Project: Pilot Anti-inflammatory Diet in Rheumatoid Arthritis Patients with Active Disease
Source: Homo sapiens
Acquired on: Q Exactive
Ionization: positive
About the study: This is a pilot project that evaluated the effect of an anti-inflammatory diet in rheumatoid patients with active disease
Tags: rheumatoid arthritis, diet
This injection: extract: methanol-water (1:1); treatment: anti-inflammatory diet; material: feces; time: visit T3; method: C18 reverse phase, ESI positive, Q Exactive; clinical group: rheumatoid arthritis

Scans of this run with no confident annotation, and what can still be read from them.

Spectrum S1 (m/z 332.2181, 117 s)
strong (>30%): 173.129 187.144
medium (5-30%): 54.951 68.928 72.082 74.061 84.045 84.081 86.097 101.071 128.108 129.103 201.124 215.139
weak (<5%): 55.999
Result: Ion C15H30N3O5+, likely [M+H]+ of C15H29N3O5; structure open.
Fragment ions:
215.139: C10H19N2O3+
201.124: C9H17N2O3+
187.144: C9H19N2O2+
173.129: C8H17N2O2+
129.103: C6H13N2O+
128.108: C7H14NO+
101.071: C4H9N2O+
86.097: C5H12N+
84.081: C5H10N+
84.045: C4H6NO+
74.061: C3H8NO+
72.082: C4H10N+
Structure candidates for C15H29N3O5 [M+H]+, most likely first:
Thr-Val-Leu, CC(C)CC(NC(=O)C(NC(=O)C(N)C(C)O)C(C)C)C(=O)O (20%)
Thr-Val-Ile, CCC(C)C(NC(=O)C(NC(=O)C(N)C(C)O)C(C)C)C(=O)O (14%)
something else (66%)

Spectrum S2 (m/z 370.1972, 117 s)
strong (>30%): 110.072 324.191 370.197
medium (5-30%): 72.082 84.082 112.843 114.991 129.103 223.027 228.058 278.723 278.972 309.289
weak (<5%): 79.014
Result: Ion formula probably C17H28N3O6+. This scan alone may not settle the call.

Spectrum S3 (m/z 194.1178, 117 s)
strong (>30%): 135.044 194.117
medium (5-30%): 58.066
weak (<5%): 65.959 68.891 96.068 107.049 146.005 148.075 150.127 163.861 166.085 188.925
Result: Tentatively (4-carboxyphenyl)methyl-trimethylazanium, C[N+](C)(C)Cc1ccc(C(=O)O)cc1 (C11H16NO2, [M]+).
Fragment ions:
194.117: C11H16NO2+ (precursor)
150.127: C10H16N+ loss of CO2
135.044: C8H7O2+ loss of C3H9N
107.049: C7H7O+ loss of C4H9NO
58.066: C3H8N+
Structure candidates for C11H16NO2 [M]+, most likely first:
(4-carboxyphenyl)methyl-trimethylazanium, C[N+](C)(C)Cc1ccc(C(=O)O)cc1 (56%)
(3-carboxyphenyl)methyl-trimethylazanium, C[N+](C)(C)Cc1cccc(C(=O)O)c1 (6%)
something else (38%)

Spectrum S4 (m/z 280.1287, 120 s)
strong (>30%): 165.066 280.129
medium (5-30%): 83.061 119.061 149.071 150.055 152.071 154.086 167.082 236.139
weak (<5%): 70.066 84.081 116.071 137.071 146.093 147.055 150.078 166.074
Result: Losses from the precursor: CO2 to 236.139. Candidate ion formulas, none certain: C13H18N3O4+ 0.79. Top candidate: [M+H]+ of C13H17N3O4. Under C13H18N3O4+: fragments: 236.139 C12H18N3O2+, 167.082 C8H11N2O2+, 165.066 C8H9N2O2+, 154.086 C8H12NO2+, 152.071 C8H10NO2+, 150.055 C8H8NO2+, 149.071 C8H9N2O+, 119.061 C7H7N2+, 83.061 C4H7N2+. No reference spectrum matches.

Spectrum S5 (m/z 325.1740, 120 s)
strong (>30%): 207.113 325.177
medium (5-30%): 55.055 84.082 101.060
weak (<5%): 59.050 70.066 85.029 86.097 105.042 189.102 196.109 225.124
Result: By mass alone: 101.060 C5H9O2+, 86.097 C5H12N+, 70.066 C4H8N+, 59.050 C3H7O+. Formula: undetermined. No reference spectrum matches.

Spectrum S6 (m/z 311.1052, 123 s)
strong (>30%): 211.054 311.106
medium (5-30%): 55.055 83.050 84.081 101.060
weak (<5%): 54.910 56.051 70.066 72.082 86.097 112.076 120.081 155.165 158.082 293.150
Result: By mass alone: 158.082 C7H12NO3+, 120.081 C8H10N+, 112.076 C6H10NO+, 101.060 C5H9O2+, 86.097 C5H12N+, 84.081 C5H10N+. Possible markers: 84.081 (lysine or pipecolate immonium). Candidate ion formulas, none certain: C14H19N2O4S+ 0.33. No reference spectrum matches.

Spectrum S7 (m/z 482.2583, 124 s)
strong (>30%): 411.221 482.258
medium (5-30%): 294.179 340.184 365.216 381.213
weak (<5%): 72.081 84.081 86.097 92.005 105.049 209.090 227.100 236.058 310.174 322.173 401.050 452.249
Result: Ion formula probably C20H37N5NaO7+.
Fragment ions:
482.258: C20H37N5NaO7+ (precursor)
452.249: C19H35N5NaO6+ loss of CH2O
411.221: C17H32N4NaO6+ loss of C3H5NO
365.216: C16H30N4NaO4+
322.173: C11H24N5O6+
294.179: C13H25N3NaO3+
227.100: C8H16N2NaO4+
209.090: C8H14N2NaO3+
84.081: C5H10N+
72.081: C4H10N+

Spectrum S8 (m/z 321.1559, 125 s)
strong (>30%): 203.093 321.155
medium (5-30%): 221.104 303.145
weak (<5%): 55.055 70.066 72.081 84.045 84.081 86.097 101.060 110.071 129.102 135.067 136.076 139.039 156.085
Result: Candidate ion formulas, none certain: C15H21N4O4+ 0.78. Top candidate: [M+H]+ of C15H20N4O4. Under C15H21N4O4+: main product ions: 303.145 C15H19N4O3+, 221.104 C10H13N4O2+, 203.093 C10H11N4O+, 139.039 C7H7O3+, 86.097 C5H12N+, 84.081 C5H10N+, 55.055 C4H7+. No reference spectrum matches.

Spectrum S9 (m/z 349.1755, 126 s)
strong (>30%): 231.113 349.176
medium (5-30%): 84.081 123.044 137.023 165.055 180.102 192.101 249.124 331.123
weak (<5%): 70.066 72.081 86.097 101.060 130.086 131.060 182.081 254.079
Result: Ion formula probably C18H25N2O5+.
Fragment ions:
349.176: C18H25N2O5+ (precursor)
249.124: C13H17N2O3+
231.113: C13H15N2O2+
192.101: C11H14NO2+
182.081: C9H12NO3+
180.102: C10H14NO2+
165.055: C9H9O3+
137.023: C7H5O3+
131.060: C8H7N2+
130.086: C6H12NO2+
123.044: C7H7O2+
101.060: C5H9O2+
86.097: C5H12N+
84.081: C5H10N+
72.081: C4H10N+
70.066: C4H8N+

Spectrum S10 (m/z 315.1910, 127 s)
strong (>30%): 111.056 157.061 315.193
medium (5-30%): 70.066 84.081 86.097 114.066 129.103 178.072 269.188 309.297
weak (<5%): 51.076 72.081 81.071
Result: Ion formula probably C15H27N2O5+. This scan alone may not settle the call.
Fragment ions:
315.193: C15H27N2O5+ (precursor)
178.072: C6H12NO5+
157.061: C6H9N2O3+
129.103: C6H13N2O+
111.056: C5H7N2O+
86.097: C5H12N+
84.081: C5H10N+
81.071: C6H9+
72.081: C4H10N+
70.066: C4H8N+

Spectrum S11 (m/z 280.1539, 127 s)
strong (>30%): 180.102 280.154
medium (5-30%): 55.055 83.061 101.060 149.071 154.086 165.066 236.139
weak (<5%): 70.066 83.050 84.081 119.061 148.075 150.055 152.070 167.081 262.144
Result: Ion formula probably C15H22NO4+.
Fragment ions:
280.154: C15H22NO4+ (precursor)
180.102: C10H14NO2+
154.086: C8H12NO2+
152.070: C8H10NO2+
150.055: C8H8NO2+
148.075: C9H10NO+
101.060: C5H9O2+
83.050: C5H7O+
55.055: C4H7+

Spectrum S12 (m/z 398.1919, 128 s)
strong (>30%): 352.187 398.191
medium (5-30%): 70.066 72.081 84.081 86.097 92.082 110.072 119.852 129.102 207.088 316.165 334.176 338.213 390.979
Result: Ion formula probably C18H28N3O7+. This scan alone may not settle the call.
Fragment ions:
398.191: C18H28N3O7+ (precursor)
352.187: C17H26N3O5+ loss of CH2O2
207.088: C8H15O6+
129.102: C6H13N2O+
110.072: C5H8N3+
86.097: C5H12N+
84.081: C5H10N+
72.081: C4H10N+
70.066: C4H8N+

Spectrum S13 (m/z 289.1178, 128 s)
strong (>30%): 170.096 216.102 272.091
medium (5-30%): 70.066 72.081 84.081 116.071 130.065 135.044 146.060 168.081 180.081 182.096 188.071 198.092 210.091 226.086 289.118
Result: Tentatively O=C(O)CCC1NC(C(=O)O)Cc2c1[nH]c1ccccc21 (C15H16N2O4, [M+H]+). Class: Harmala alkaloids.
Fragment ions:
289.118: C15H17N2O4+ (precursor)
272.091: C15H14NO4+ loss of NH3
226.086: C14H12NO2+ loss of CH5NO2
216.102: C13H14NO2+ loss of C2H3NO2
210.091: C14H12NO+ loss of CH5NO3
198.092: C13H12NO+ loss of C2H5NO3
188.071: C11H10NO2+
182.096: C13H12N+
180.081: C13H10N+
170.096: C12H12N+
168.081: C12H10N+
146.060: C9H8NO+
135.044: C8H7O2+
130.065: C9H8N+
116.071: C5H10NO2+
84.081: C5H10N+
72.081: C4H10N+
70.066: C4H8N+
Structure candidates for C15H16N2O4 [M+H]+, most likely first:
O=C(O)CCC1NC(C(=O)O)Cc2c1[nH]c1ccccc21 (57%)
O=C(O)CCC1(C(=O)O)NCCc2c1[nH]c1ccccc21 (4%)
something else (39%)

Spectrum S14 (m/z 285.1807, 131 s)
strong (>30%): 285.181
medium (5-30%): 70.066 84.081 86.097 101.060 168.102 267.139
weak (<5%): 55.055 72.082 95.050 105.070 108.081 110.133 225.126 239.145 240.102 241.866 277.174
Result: Ion formula probably C14H25N2O4+.
Fragment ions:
285.181: C14H25N2O4+ (precursor)
168.102: C9H14NO2+
108.081: C7H10N+
105.070: C8H9+
101.060: C5H9O2+
95.050: C6H7O+
86.097: C5H12N+
84.081: C5H10N+
72.082: C4H10N+
70.066: C4H8N+
55.055: C4H7+

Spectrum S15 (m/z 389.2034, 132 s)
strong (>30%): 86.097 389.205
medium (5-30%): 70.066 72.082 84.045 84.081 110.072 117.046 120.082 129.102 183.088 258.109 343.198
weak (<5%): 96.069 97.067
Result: Ion formula probably C16H29N4O7+. This spectrum alone may not be enough to confirm it.
Fragment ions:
389.205: C16H29N4O7+ (precursor)
343.198: C15H27N4O5+ loss of CH2O2
258.109: C10H16N3O5+
183.088: C7H11N4O2+
129.102: C6H13N2O+
120.082: C8H10N+
110.072: C5H8N3+
86.097: C5H12N+
84.081: C5H10N+
84.045: C4H6NO+
72.082: C4H10N+
70.066: C4H8N+

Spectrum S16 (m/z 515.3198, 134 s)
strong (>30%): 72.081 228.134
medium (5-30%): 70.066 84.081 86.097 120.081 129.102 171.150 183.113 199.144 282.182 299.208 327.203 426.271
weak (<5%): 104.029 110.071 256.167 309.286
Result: Ion C23H43N6O7+, likely [M+H]+ of C23H42N6O7; structure open. Class: Carboxylic acids and derivatives.
Fragment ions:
426.271: C20H36N5O5+ loss of C3H7NO2
327.203: C15H27N4O4+
299.208: C14H27N4O3+
282.182: C14H24N3O3+
256.167: C12H22N3O3+
228.134: C10H18N3O3+
199.144: C10H19N2O2+
183.113: C9H15N2O2+
171.150: C9H19N2O+
129.102: C6H13N2O+
120.081: C8H10N+
110.071: C5H8N3+
86.097: C5H12N+
84.081: C5H10N+
72.081: C4H10N+
70.066: C4H8N+
Structure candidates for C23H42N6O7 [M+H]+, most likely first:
CC(NC(=O)C(NC(=O)C(C)NC(=O)CNC(=O)C(NC(=O)C(N)C(C)C)C(C)C)C(C)C)C(=O)O (in silico) (13%)
something else (87%)

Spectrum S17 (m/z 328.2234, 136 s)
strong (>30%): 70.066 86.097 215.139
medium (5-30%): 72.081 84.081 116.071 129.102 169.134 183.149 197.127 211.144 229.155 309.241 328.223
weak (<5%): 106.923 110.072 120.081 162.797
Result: [M+H]+ of C16H29N3O4; a weak lead is CCC(C)C(NC(=O)C1CCCN1C(=O)C(N)C(C)C)C(=O)O or something close to it.
Fragment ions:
328.223: C16H30N3O4+ (precursor)
229.155: C11H21N2O3+ loss of C5H9NO
215.139: C10H19N2O3+
211.144: C11H19N2O2+
183.149: C10H19N2O+
169.134: C9H17N2O+
129.102: C6H13N2O+
116.071: C5H10NO2+
110.072: C5H8N3+
86.097: C5H12N+
84.081: C5H10N+
72.081: C4H10N+
70.066: C4H8N+
Structure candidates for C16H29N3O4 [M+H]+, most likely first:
Ile-Pro-Val, CCC(C)C(N)C(=O)N1CCCC1C(=O)NC(C(=O)O)C(C)C (28%)
Leu-Pro-Val, CC(C)CC(N)C(=O)N1CCCC1C(=O)NC(C(=O)O)C(C)C (10%)
CCC(C)C(NC(=O)C1CCCN1C(=O)C(N)C(C)C)C(=O)O (3%)
something else (59%)

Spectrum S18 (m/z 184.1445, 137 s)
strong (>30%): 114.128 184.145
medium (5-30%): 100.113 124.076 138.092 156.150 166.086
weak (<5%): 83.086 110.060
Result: Ion C9H18N3O+, likely [M+H]+ of C9H17N3O; structure open.
Fragment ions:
184.145: C9H18N3O+ (precursor)
156.150: C8H18N3+ loss of CO
138.092: C8H12NO+ loss of CH6N2
124.076: C7H10NO+ loss of C2H8N2
114.128: C7H16N+ loss of C2H2N2O
100.113: C6H14N+ loss of C3H4N2O
83.086: C6H11+
Structure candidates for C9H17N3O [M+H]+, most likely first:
CCCCCC1C(=O)N=C(N)N1C (in silico) (16%)
something else (84%)

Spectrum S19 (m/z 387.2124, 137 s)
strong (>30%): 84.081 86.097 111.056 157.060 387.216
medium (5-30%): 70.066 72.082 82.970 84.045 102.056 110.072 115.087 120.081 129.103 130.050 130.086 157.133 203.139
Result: By mass alone: 157.133 C8H17N2O+, 130.086 C6H12NO2+, 130.050 C5H8NO3+, 129.103 C6H13N2O+, 120.081 C8H10N+, 115.087 C5H11N2O+, 111.056 C5H7N2O+, 110.072 C5H8N3+, 102.056 C4H8NO2+, 86.097 C5H12N+, 84.081 C5H10N+, 84.045 C4H6NO+, 70.066 C4H8N+. Possible markers: 86.097 (leucine or isoleucine immonium), 84.081 (lysine or pipecolate immonium), 84.045 (glutamate or glutamine fragment). Formula: undetermined. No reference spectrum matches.

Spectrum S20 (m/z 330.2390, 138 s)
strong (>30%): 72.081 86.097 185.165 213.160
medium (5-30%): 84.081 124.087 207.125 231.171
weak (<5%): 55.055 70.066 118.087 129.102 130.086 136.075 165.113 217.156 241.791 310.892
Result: Ion C16H32N3O4+, likely [M+H]+ of C16H31N3O4; structure open.
Fragment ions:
231.171: C11H23N2O3+ loss of C5H9NO
217.156: C10H21N2O3+
213.160: C11H21N2O2+
185.165: C10H21N2O+
124.087: C6H10N3+
86.097: C5H12N+
84.081: C5H10N+
72.081: C4H10N+
70.066: C4H8N+
Structure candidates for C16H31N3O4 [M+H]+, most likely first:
Leu-Val-Val, CC(C)CC(N)C(=O)NC(C(=O)NC(C(=O)O)C(C)C)C(C)C (11%)
Ile-Val-Val, CCC(C)C(N)C(=O)NC(C(=O)NC(C(=O)O)C(C)C)C(C)C (5%)
Val-Ile-Val, CCC(C)C(NC(=O)C(N)C(C)C)C(=O)NC(C(=O)O)C(C)C (5%)
Val-Leu-Val, CC(C)CC(NC(=O)C(N)C(C)C)C(=O)NC(C(=O)O)C(C)C (3%)
something else (76%)

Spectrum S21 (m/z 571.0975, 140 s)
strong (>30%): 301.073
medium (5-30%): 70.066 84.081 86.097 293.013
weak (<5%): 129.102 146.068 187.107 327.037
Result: By mass alone: 86.097 C5H12N+, 84.081 C5H10N+, 70.066 C4H8N+. Formula: undetermined. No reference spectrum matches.

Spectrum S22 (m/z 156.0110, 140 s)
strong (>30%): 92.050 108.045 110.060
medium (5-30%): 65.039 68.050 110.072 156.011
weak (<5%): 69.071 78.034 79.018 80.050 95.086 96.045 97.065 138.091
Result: Likely Sulfanilic acid, Nc1ccc(S(=O)(=O)O)cc1 (C6H7NO3S, [M+H-H2O]+). Class: Benzene and substituted derivatives.
Fragment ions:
156.011: C6H6NO2S+ (precursor)
108.045: C6H6NO+ loss of OS
92.050: C6H6N+ loss of O2S
68.050: C4H6N+ loss of C2O2S
65.039: C5H5+ loss of CHNO2S
Structure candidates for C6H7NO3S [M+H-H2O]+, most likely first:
Sulfanilic acid, Nc1ccc(S(=O)(=O)O)cc1 (86%)
something else (14%)

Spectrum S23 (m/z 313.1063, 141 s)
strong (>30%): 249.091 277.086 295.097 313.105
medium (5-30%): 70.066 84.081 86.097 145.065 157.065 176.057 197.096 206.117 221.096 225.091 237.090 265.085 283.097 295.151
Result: Losses from the precursor: H2O to 295.097, CH2O to 283.097, 2 H2O to 277.086, CH2O2 + H2O to 249.091. By mass alone: 86.097 C5H12N+, 84.081 C5H10N+. Possible markers: 86.097 (leucine or isoleucine immonium), 84.081 (lysine or pipecolate immonium). Candidate ion formulas, none certain: C10H21N2O7S+ 0.23. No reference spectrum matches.

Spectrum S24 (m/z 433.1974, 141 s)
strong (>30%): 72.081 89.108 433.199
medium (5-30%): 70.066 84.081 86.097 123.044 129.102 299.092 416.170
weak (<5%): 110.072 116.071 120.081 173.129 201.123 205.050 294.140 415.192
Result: By mass alone: 129.102 C6H13N2O+, 123.044 C7H7O2+, 89.108 C4H13N2+, 86.097 C5H12N+, 84.081 C5H10N+, 72.081 C4H10N+, 70.066 C4H8N+. Possible markers: 86.097 (leucine or isoleucine immonium). Candidate ion formulas, none certain: C22H29N2O7+ 0.28. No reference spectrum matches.

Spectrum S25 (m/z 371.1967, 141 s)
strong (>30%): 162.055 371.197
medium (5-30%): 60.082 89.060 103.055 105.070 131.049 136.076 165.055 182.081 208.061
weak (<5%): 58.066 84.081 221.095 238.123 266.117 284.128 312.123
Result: Ion C21H27N2O4+, likely [M]+ of C21H27N2O4; structure open. This scan alone may not settle the call.
Fragment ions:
371.197: C21H27N2O4+ (precursor)
312.123: C18H18NO4+ loss of C3H9N
284.128: C17H18NO3+ loss of C4H9NO
266.117: C17H16NO2+
238.123: C16H16NO+
208.061: C10H10NO4+
182.081: C9H12NO3+
165.055: C9H9O3+
162.055: C9H8NO2+
136.076: C8H10NO+
131.049: C9H7O+
105.070: C8H9+
103.055: C8H7+
84.081: C5H10N+
60.082: C3H10N+
58.066: C3H8N+
Structure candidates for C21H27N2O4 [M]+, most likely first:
C[N+](C)(C)C(Cc1ccccc1)C(=O)NC(Cc1ccc(O)cc1)C(=O)O (in silico) (13%)
something else (87%)
